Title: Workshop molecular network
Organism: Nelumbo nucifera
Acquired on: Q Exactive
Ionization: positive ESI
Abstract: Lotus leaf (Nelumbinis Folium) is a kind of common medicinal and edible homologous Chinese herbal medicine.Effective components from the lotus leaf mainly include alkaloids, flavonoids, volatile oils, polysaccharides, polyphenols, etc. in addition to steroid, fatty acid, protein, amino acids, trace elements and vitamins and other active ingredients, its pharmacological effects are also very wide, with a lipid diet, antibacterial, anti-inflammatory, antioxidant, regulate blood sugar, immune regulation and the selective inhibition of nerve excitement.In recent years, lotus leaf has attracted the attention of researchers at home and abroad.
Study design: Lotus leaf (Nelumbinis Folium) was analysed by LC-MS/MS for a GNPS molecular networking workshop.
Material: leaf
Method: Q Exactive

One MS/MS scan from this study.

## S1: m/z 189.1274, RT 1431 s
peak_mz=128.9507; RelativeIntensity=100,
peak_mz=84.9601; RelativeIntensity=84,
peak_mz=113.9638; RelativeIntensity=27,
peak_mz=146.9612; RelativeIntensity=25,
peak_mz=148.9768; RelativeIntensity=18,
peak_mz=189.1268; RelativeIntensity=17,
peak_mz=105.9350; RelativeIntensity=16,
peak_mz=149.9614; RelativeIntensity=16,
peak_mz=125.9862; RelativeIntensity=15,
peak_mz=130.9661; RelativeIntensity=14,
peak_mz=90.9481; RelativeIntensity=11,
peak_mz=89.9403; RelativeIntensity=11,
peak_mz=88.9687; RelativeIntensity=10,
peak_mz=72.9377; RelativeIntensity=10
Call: Tentative composition C13H17O+. The call may need more than this one scan. Some main peaks are unassigned, so the spectrum may be mixed.
